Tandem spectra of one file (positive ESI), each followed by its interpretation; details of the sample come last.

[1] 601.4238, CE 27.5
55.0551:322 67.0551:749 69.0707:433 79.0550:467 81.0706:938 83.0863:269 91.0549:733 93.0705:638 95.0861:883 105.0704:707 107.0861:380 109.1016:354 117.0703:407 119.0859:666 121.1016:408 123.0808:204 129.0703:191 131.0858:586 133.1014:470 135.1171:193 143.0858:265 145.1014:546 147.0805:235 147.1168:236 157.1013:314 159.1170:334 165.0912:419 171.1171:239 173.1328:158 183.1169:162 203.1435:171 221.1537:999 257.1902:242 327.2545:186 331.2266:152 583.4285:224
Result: Fragments with one fitting formula: 173.1328 C13H17+, 171.1171 C13H15+, 159.1170 C12H15+, 157.1013 C12H13+, 147.1168 C11H15+, 147.0805 C10H11O+, 145.1014 C11H13+, 143.0858 C11H11+, 135.1171 C10H15+, 133.1014 C10H13+, 131.0858 C10H11+, 129.0703 C10H9+, 123.0808 C8H11O+, 121.1016 C9H13+, 119.0859 C9H11+, 117.0703 C9H9+, 109.1016 C8H13+, 107.0861 C8H11+, 105.0704 C8H9+, 95.0861 C7H11+, 93.0705 C7H9+, 91.0549 C7H7+, 83.0863 C6H11+, 81.0706 C6H9+. Often a marker: 91.0549 (benzyl or tropylium); isomers are possible. Tentative formulas, best first: C33H62O7P+ (81% of fragment height). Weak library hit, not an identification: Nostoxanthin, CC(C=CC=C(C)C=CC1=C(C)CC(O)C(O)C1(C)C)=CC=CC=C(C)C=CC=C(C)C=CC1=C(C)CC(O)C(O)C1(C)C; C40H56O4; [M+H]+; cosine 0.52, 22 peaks.

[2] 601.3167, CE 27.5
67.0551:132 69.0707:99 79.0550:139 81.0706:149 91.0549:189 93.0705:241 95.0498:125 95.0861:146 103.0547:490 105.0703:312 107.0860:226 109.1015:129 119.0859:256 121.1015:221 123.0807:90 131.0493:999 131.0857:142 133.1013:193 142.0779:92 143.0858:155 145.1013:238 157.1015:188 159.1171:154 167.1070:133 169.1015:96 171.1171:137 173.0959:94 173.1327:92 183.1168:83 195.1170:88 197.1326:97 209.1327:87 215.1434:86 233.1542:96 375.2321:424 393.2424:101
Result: Tentative formulas, best first: C37H45O7+ (100% of fragment height). Top candidate: [M+H]+ of C37H44O7. Under C37H45O7+: peaks explained: 393.2424 C26H33O3+, 375.2321 C26H31O2+, 233.1542 C15H21O2+, 215.1434 C15H19O+, 209.1327 C16H17+, 197.1326 C15H17+, 195.1170 C15H15+, 183.1168 C14H15+, 173.1327 C13H17+, 173.0959 C12H13O+, 171.1171 C13H15+, 169.1015 C13H13+, 167.1070 C10H15O2+, 159.1171 C12H15+, 157.1015 C12H13+, 145.1013 C11H13+, 143.0858 C11H11+, 133.1013 C10H13+, 131.0857 C10H11+, 131.0493 C9H7O+, 123.0807 C8H11O+, 121.1015 C9H13+, 119.0859 C9H11+, 109.1015 C8H13+, 107.0860 C8H11+, 105.0703 C8H9+, 103.0547 C8H7+, 95.0861 C7H11+, 95.0498 C6H7O+, 93.0705 C7H9+, 91.0549 C7H7+, 81.0706 C6H9+, 79.0550 C6H7+, 69.0707 C5H9+, 67.0551 C5H7+. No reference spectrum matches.

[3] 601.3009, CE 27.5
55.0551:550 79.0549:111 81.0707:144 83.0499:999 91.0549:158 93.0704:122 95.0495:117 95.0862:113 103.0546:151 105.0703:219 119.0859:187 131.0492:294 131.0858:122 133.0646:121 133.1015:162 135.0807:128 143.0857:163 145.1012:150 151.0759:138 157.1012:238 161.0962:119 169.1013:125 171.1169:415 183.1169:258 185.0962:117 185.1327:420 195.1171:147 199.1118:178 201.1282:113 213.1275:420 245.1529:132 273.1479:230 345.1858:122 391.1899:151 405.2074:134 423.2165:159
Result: C33H45O10+; most likely C33H44O10 as [M+H]+. No structure assigned.
Assigned peaks: 55.0551 C4H7+; 79.0549 C6H7+; 81.0707 C6H9+; 83.0499 C5H7O+; 91.0549 C7H7+; 93.0704 C7H9+; 95.0495 C6H7O+; 95.0862 C7H11+; 103.0546 C8H7+; 105.0703 C8H9+; 119.0859 C9H11+; 131.0492 C9H7O+; 131.0858 C10H11+; 133.0646 C9H9O+; 133.1015 C10H13+; 135.0807 C9H11O+; 143.0857 C11H11+; 145.1012 C11H13+; 151.0759 C9H11O2+; 157.1012 C12H13+; 161.0962 C11H13O+; 169.1013 C13H13+; 171.1169 C13H15+; 183.1169 C14H15+; 185.0962 C13H13O+; 185.1327 C14H17+; 195.1171 C15H15+; 199.1118 C14H15O+; 201.1282 C14H17O+; 213.1275 C15H17O+; 345.1858 C24H25O2+; 405.2074 C26H29O4+; 423.2165 C26H31O5+

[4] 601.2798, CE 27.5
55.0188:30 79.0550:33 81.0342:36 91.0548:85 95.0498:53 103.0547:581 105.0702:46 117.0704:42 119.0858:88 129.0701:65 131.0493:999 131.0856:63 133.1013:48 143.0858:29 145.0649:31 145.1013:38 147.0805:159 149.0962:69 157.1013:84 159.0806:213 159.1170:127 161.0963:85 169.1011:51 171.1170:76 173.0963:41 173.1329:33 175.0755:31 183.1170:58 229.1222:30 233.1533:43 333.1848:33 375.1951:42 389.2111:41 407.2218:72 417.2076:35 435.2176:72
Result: C36H41O8+; most likely C36H40O8 as [M+H]+. No structure assigned.
Assigned peaks: 91.0548 C7H7+; 95.0498 C6H7O+; 103.0547 C8H7+; 105.0702 C8H9+; 117.0704 C9H9+; 119.0858 C9H11+; 129.0701 C10H9+; 131.0493 C9H7O+; 131.0856 C10H11+; 133.1013 C10H13+; 147.0805 C10H11O+; 149.0962 C10H13O+; 157.1013 C12H13+; 159.0806 C11H11O+; 159.1170 C12H15+; 161.0963 C11H13O+; 169.1011 C13H13+; 171.1170 C13H15+; 173.0963 C12H13O+; 183.1170 C14H15+; 233.1533 C15H21O2+; 389.2111 C26H29O3+; 407.2218 C26H31O4+; 435.2176 C27H31O5+

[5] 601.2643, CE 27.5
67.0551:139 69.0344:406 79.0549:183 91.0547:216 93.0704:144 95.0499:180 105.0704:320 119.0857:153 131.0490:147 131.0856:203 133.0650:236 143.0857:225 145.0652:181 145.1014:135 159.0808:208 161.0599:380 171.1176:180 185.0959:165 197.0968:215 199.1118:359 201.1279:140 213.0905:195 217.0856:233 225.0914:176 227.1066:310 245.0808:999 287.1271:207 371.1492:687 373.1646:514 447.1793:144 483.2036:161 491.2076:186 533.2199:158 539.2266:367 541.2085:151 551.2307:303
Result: Ion formula probably C32H41O11+.
Assigned peaks: 67.0551 C5H7+; 69.0344 C4H5O+; 79.0549 C6H7+; 91.0547 C7H7+; 93.0704 C7H9+; 95.0499 C6H7O+; 105.0704 C8H9+; 119.0857 C9H11+; 131.0490 C9H7O+; 131.0856 C10H11+; 133.0650 C9H9O+; 143.0857 C11H11+; 145.0652 C10H9O+; 145.1014 C11H13+; 159.0808 C11H11O+; 161.0599 C10H9O2+; 171.1176 C13H15+; 185.0959 C13H13O+; 197.0968 C14H13O+; 199.1118 C14H15O+; 201.1279 C14H17O+; 217.0856 C13H13O3+; 225.0914 C15H13O2+; 227.1066 C15H15O2+; 245.0808 C14H13O4+; 371.1492 C21H23O6+; 373.1646 C21H25O6+; 483.2036 C27H31O8+; 491.2076 C29H31O7+; 533.2199 C31H33O8+ (CH8O3 lost); 541.2085 C29H33O10+ (C3H8O lost); 551.2307 C31H35O9+ (CH6O2 lost)

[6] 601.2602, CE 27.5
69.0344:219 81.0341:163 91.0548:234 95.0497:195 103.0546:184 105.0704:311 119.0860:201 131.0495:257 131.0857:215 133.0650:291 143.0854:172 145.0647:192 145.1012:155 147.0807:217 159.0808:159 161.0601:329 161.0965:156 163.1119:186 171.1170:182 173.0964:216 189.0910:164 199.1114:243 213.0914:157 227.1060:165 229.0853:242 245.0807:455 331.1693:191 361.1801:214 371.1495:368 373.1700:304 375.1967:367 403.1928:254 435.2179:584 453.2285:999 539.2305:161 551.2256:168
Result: Fragments with one fitting formula: 171.1170 C13H15+, 163.1119 C11H15O+, 145.1012 C11H13+, 131.0857 C10H11+, 119.0860 C9H11+, 105.0704 C8H9+, 103.0546 C8H7+, 95.0497 C6H7O+, 91.0548 C7H7+, 81.0341 C5H5O+. Often a marker: 91.0548 (benzyl or tropylium); isomers are possible. No confident formula. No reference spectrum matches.

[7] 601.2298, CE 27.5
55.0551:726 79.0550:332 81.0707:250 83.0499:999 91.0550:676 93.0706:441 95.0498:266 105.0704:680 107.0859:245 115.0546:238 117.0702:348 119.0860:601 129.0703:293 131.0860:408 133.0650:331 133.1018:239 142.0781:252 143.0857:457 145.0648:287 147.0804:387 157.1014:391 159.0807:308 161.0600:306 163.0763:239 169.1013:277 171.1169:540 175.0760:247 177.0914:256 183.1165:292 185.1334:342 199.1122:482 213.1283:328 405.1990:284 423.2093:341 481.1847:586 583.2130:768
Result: Fragments with one fitting formula: 171.1169 C13H15+, 169.1013 C13H13+, 157.1014 C12H13+, 147.0804 C10H11O+, 145.0648 C10H9O+, 143.0857 C11H11+, 133.1018 C10H13+, 131.0860 C10H11+, 129.0703 C10H9+, 119.0860 C9H11+, 117.0702 C9H9+, 115.0546 C9H7+, 107.0859 C8H11+, 105.0704 C8H9+, 95.0498 C6H7O+, 93.0706 C7H9+, 91.0550 C7H7+, 83.0499 C5H7O+, 79.0550 C6H7+. Often a marker: 91.0550 (benzyl or tropylium); isomers are possible. No confident formula. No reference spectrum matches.

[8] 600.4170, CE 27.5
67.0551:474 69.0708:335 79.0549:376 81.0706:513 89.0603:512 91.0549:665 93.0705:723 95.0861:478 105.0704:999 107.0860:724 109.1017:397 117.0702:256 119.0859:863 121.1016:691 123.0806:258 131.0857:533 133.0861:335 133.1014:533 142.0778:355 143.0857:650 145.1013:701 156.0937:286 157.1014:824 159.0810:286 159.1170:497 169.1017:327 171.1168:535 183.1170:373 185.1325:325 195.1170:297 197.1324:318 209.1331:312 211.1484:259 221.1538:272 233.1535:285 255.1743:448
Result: Fragments with one fitting formula: 171.1168 C13H15+, 169.1017 C13H13+, 159.1170 C12H15+, 157.1014 C12H13+, 145.1013 C11H13+, 143.0857 C11H11+, 133.1014 C10H13+, 133.0861 C6H13O3+, 131.0857 C10H11+, 123.0806 C8H11O+, 121.1016 C9H13+, 119.0859 C9H11+, 117.0702 C9H9+, 109.1017 C8H13+, 107.0860 C8H11+, 105.0704 C8H9+, 95.0861 C7H11+, 93.0705 C7H9+, 91.0549 C7H7+, 89.0603 C4H9O2+, 81.0706 C6H9+, 79.0549 C6H7+. Often a marker: 133.0861 (polyethylene glycol unit), 91.0549 (benzyl or tropylium), 89.0603 (polyethylene glycol unit); isomers are possible. No confident formula. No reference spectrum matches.

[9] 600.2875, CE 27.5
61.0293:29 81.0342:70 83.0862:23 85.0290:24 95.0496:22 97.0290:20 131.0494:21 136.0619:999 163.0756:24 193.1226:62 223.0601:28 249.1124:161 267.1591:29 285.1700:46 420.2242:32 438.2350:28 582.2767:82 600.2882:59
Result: Ion formula probably C26H42N5O11+.
Assigned peaks: 81.0342 C5H5O+; 136.0619 C5H6N5+; 193.1226 C12H17O2+; 249.1124 C14H17O4+; 285.1700 C15H25O5+; 582.2767 C26H40N5O10+ (H2O lost); 600.2882 precursor

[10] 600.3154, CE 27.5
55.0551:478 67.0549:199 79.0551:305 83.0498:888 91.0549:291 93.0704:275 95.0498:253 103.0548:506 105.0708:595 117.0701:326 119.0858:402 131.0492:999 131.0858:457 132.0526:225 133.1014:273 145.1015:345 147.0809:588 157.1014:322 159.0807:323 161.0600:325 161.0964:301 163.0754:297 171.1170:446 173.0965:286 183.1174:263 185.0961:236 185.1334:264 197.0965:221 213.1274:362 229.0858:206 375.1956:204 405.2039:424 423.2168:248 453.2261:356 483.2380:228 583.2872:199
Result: Fragments with one fitting formula: 171.1170 C13H15+, 157.1014 C12H13+, 145.1015 C11H13+, 133.1014 C10H13+, 131.0858 C10H11+, 119.0858 C9H11+, 117.0701 C9H9+, 103.0548 C8H7+, 95.0498 C6H7O+, 93.0704 C7H9+, 91.0549 C7H7+, 83.0498 C5H7O+, 67.0549 C5H7+. Often a marker: 91.0549 (benzyl or tropylium); isomers are possible. Tentative formulas, best first: C26H51NO12P+ (95% of fragment height). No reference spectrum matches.

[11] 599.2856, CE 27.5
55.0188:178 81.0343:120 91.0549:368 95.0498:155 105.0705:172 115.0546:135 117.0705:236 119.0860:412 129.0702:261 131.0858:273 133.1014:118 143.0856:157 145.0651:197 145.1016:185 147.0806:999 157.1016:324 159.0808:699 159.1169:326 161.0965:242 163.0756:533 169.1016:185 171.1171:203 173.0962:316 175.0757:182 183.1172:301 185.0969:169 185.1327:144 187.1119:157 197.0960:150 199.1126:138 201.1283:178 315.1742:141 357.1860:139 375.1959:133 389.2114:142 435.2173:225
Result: Ion formula probably C33H43O10+.
Assigned peaks: 55.0188 C3H3O+; 81.0343 C5H5O+; 91.0549 C7H7+; 95.0498 C6H7O+; 105.0705 C8H9+; 115.0546 C9H7+; 117.0705 C9H9+; 119.0860 C9H11+; 129.0702 C10H9+; 131.0858 C10H11+; 133.1014 C10H13+; 143.0856 C11H11+; 145.0651 C10H9O+; 145.1016 C11H13+; 147.0806 C10H11O+; 157.1016 C12H13+; 159.0808 C11H11O+; 159.1169 C12H15+; 161.0965 C11H13O+; 163.0756 C10H11O2+; 169.1016 C13H13+; 171.1171 C13H15+; 173.0962 C12H13O+; 175.0757 C11H11O2+; 183.1172 C14H15+; 185.0969 C13H13O+; 185.1327 C14H17+; 187.1119 C13H15O+; 197.0960 C14H13O+; 199.1126 C14H15O+; 201.1283 C14H17O+; 315.1742 C23H23O+; 357.1860 C25H25O2+; 375.1959 C25H27O3+; 389.2114 C26H29O3+; 435.2173 C27H31O5+

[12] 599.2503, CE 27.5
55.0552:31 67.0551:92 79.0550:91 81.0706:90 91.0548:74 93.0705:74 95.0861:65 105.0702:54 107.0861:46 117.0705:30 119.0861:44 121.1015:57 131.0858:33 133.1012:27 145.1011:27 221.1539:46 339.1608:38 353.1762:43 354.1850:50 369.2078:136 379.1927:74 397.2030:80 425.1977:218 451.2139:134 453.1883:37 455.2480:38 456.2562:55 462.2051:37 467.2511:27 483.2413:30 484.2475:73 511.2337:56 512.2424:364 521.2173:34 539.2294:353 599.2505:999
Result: Precursor loses C2H4O2 to 539.2294. Fragments with one fitting formula: 145.1011 C11H13+, 133.1012 C10H13+, 131.0858 C10H11+, 121.1015 C9H13+, 119.0861 C9H11+, 117.0705 C9H9+, 107.0861 C8H11+, 105.0702 C8H9+, 95.0861 C7H11+, 93.0705 C7H9+, 91.0548 C7H7+, 81.0706 C6H9+. Often a marker: 91.0548 (benzyl or tropylium); isomers are possible. Tentative formulas, best first: C27H44NaO11S+ (90% of fragment height); C33H35N4O7+ (87% of fragment height). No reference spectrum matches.

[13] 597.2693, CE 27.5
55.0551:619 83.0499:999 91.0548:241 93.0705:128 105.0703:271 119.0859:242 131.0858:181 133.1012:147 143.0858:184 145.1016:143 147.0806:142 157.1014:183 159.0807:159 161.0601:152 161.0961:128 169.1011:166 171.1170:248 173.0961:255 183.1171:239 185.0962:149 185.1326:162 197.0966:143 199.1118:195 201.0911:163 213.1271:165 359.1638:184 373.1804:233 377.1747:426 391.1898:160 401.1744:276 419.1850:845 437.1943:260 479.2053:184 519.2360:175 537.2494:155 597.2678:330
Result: Ion formula probably C33H41O10+.
Assigned peaks: 55.0551 C4H7+; 83.0499 C5H7O+; 91.0548 C7H7+; 93.0705 C7H9+; 105.0703 C8H9+; 119.0859 C9H11+; 131.0858 C10H11+; 133.1012 C10H13+; 143.0858 C11H11+; 145.1016 C11H13+; 147.0806 C10H11O+; 157.1014 C12H13+; 159.0807 C11H11O+; 161.0601 C10H9O2+; 161.0961 C11H13O+; 169.1011 C13H13+; 171.1170 C13H15+; 173.0961 C12H13O+; 183.1171 C14H15+; 185.0962 C13H13O+; 185.1326 C14H17+; 197.0966 C14H13O+; 199.1118 C14H15O+; 201.0911 C13H13O2+; 213.1271 C15H17O+; 373.1804 C25H25O3+; 377.1747 C24H25O4+; 537.2494 C31H37O8+ (C2H4O2 lost); 597.2678 precursor

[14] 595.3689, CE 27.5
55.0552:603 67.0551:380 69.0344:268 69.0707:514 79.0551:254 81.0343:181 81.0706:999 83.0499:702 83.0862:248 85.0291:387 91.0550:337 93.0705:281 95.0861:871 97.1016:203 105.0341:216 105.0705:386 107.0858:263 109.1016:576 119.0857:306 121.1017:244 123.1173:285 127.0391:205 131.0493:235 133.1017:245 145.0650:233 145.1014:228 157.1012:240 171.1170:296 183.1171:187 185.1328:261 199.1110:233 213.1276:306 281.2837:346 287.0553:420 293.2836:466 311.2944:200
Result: Fragments with one fitting formula: 171.1170 C13H15+, 157.1012 C12H13+, 145.1014 C11H13+, 133.1017 C10H13+, 127.0391 C6H7O3+, 123.1173 C9H15+, 121.1017 C9H13+, 119.0857 C9H11+, 109.1016 C8H13+, 107.0858 C8H11+, 105.0705 C8H9+, 97.1016 C7H13+, 95.0861 C7H11+, 93.0705 C7H9+, 85.0291 C4H5O2+, 83.0862 C6H11+, 83.0499 C5H7O+, 81.0706 C6H9+, 81.0343 C5H5O+. No confident formula. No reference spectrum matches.

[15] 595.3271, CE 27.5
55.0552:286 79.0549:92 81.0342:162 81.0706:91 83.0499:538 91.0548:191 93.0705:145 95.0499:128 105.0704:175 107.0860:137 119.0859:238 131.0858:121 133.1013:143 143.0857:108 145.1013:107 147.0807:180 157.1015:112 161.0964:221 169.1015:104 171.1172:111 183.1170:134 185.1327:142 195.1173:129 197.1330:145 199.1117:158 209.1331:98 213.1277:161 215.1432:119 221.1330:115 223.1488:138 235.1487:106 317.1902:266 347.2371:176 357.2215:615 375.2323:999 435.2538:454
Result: C35H47O8+; most likely C35H46O8 as [M+H]+. No structure assigned.
Assigned peaks: 55.0552 C4H7+; 79.0549 C6H7+; 81.0342 C5H5O+; 81.0706 C6H9+; 83.0499 C5H7O+; 91.0548 C7H7+; 93.0705 C7H9+; 95.0499 C6H7O+; 105.0704 C8H9+; 107.0860 C8H11+; 119.0859 C9H11+; 131.0858 C10H11+; 133.1013 C10H13+; 143.0857 C11H11+; 145.1013 C11H13+; 147.0807 C10H11O+; 157.1015 C12H13+; 161.0964 C11H13O+; 169.1015 C13H13+; 171.1172 C13H15+; 183.1170 C14H15+; 185.1327 C14H17+; 195.1173 C15H15+; 197.1330 C15H17+; 199.1117 C14H15O+; 209.1331 C16H17+; 213.1277 C15H17O+; 215.1432 C15H19O+; 221.1330 C17H17+; 223.1488 C17H19+; 235.1487 C18H19+; 317.1902 C23H25O+; 347.2371 C25H31O+; 357.2215 C26H29O+; 375.2323 C26H31O2+; 435.2538 C28H35O4+

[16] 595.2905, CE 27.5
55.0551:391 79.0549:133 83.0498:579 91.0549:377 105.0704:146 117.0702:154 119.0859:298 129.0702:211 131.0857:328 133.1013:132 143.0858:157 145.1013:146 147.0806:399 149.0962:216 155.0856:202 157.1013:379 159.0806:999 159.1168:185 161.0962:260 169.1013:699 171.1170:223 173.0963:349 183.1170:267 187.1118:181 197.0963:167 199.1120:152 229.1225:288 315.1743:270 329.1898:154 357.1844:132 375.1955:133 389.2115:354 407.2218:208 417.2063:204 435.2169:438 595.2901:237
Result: Ion formula probably C34H43O9+.
Assigned peaks: 55.0551 C4H7+; 79.0549 C6H7+; 83.0498 C5H7O+; 91.0549 C7H7+; 105.0704 C8H9+; 117.0702 C9H9+; 119.0859 C9H11+; 129.0702 C10H9+; 131.0857 C10H11+; 133.1013 C10H13+; 143.0858 C11H11+; 145.1013 C11H13+; 147.0806 C10H11O+; 149.0962 C10H13O+; 155.0856 C12H11+; 157.1013 C12H13+; 159.0806 C11H11O+; 159.1168 C12H15+; 161.0962 C11H13O+; 169.1013 C13H13+; 171.1170 C13H15+; 173.0963 C12H13O+; 183.1170 C14H15+; 187.1118 C13H15O+; 197.0963 C14H13O+; 199.1120 C14H15O+; 229.1225 C15H17O2+; 315.1743 C23H23O+; 329.1898 C24H25O+; 375.1955 C25H27O3+; 389.2115 C26H29O3+; 407.2218 C26H31O4+; 417.2063 C27H29O4+; 435.2169 C27H31O5+; 595.2901 precursor

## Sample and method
Source given for the study: Melia azedarach
Instrument: Q Exactive
Study: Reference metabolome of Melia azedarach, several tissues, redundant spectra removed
